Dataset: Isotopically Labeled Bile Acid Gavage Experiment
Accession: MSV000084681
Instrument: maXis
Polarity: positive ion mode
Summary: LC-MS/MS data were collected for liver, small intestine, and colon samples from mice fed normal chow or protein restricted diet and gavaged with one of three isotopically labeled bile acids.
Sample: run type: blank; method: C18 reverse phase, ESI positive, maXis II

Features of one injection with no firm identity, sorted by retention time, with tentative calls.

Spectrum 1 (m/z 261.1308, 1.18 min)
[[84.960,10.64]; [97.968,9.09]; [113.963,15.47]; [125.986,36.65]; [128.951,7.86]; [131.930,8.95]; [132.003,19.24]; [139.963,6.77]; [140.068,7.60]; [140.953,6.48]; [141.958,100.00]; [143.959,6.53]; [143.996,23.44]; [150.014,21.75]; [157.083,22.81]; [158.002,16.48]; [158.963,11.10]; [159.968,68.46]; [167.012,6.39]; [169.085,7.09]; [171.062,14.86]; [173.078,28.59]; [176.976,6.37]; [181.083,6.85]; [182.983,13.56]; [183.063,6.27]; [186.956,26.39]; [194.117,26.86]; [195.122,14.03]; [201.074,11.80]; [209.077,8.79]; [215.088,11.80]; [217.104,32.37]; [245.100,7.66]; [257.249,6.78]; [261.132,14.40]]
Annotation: Losses from the precursor: C2H6O to 215.088. Formula: undetermined. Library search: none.

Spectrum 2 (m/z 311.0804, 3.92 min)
[[92.049,18.58] C6H6N+; [93.054,2.18]; [108.044,37.99] C6H6NO+; [109.047,2.80]; [110.059,1.42]; [124.050,1.11]; [125.058,1.18]; [126.065,1.32]; [127.049,3.78]; [141.053,4.21]; [154.061,10.65] C6H8N3O2+; [155.068,7.29]; [156.011,37.33] C6H6NO2S+; [156.076,100.00] C6H10N3O2+; [157.013,2.84]; [157.048,1.61]; [157.079,6.87]; [158.008,1.62]; [173.058,9.47]; [218.022,9.55] C6H8N3O4S+; [230.079,5.00]; [245.103,11.46] C12H13N4O2+; [246.106,1.41]; [311.080,17.13] precursor]
Annotation: Likely Sulfadimethoxine, COc1cc(NS(=O)(=O)c2ccc(N)cc2)nc(OC)n1 (C12H14N4O4S, [M+H]+). Likely class: Benzene and substituted derivatives. Confidence 0.79.
Candidates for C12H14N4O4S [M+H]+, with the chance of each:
Sulfadimethoxine, COc1cc(NS(=O)(=O)c2ccc(N)cc2)nc(OC)n1 0.79
sulphamoprine, COc1cc(OC)nc(NS(=O)(=O)c2ccc(N)cc2)n1 0.09
Sulfadoxine, COc1ncnc(NS(=O)(=O)c2ccc(N)cc2)c1OC 0.05
not listed 0.07

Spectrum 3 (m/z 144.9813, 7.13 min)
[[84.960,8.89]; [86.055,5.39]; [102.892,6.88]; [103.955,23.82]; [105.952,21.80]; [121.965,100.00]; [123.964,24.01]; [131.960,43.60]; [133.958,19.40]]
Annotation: Likely inorganic or metal-containing ion. Confidence 0.80.

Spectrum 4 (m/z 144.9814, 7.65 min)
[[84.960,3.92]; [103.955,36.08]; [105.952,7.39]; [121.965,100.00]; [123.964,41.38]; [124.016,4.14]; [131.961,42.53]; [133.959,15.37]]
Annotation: Likely inorganic or metal-containing ion. Confidence 0.80.

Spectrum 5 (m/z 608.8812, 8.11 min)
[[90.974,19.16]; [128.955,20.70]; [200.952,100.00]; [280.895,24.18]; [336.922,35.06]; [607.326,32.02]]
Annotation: Likely inorganic or metal-containing ion. Confidence 0.80.

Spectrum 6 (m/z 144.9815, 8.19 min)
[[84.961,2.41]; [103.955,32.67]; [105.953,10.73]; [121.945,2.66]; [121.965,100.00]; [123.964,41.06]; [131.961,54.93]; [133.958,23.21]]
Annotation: Likely inorganic or metal-containing ion. Confidence 0.80.

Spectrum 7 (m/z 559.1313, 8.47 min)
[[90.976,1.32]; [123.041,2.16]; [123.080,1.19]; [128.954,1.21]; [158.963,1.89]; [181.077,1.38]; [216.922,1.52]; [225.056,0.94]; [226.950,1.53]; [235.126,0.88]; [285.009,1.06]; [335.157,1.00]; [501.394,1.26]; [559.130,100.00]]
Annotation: Tentative composition C25H27N4O7S2+. A better scan would help confirm this.

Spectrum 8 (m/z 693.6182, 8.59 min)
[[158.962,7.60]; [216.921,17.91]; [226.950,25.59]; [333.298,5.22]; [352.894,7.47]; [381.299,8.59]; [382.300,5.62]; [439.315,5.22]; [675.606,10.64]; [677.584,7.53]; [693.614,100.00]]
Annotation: Likely inorganic or metal-containing ion. Confidence 0.65.
